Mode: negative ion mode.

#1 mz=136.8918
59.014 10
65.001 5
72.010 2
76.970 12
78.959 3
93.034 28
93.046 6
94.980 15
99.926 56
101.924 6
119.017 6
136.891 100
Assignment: No formula scored well. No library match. Observed at 9.2 min. Energy setting: 35.

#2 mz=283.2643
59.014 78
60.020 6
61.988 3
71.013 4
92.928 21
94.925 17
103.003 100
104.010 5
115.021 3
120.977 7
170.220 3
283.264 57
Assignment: Ion C18H35O2-, likely [M-H]- of C18H36O2; structure open. Some main peaks are unassigned, so the spectrum may be mixed. Observed at 9.2 min. Energy setting: 35.

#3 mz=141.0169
44.998 3
59.014 100 C2H3O2- (loss of C2H3NaO2)
Assignment: Composition C4H6NaO4-; not identified further. Another ion of the same compound would help confirm this. Observed at 9.3 min. Energy setting: 35.

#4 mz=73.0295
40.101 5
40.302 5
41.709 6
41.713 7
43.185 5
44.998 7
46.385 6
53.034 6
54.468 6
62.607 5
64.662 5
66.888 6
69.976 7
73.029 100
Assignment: Composition C3H5O2-; not identified further. Observed at 9.3 min. Energy setting: 35.

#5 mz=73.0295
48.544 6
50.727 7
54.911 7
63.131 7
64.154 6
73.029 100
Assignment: Tentative composition C3H5O2-. This scan alone may not settle the call. Observed at 9.2 min. Energy setting: 35.

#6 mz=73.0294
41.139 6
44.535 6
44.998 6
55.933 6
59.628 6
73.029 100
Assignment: Composition C3H5O2-; not identified further. Observed at 9.3 min. Energy setting: 35.

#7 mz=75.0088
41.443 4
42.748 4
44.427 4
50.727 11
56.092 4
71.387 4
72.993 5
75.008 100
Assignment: Composition C2H3O3-; not identified further. This scan alone may not settle the call. Observed at 9.2 min. Energy setting: 35.

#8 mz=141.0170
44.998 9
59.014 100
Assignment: Probably not a sample metabolite as such: salt cluster ion, C4H6O4Na-. Observed at 9.2 min. Energy setting: 35.

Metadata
Species: Homo sapiens
Acquired on: Thermo Orbitrap Fusion Lumos Tribrid
Preparation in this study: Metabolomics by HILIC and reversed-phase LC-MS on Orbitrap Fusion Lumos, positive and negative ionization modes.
Material: CAR-T cells
Health: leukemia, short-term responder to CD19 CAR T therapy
Treatment: untreated control
Method: HILIC negative mode
Dataset: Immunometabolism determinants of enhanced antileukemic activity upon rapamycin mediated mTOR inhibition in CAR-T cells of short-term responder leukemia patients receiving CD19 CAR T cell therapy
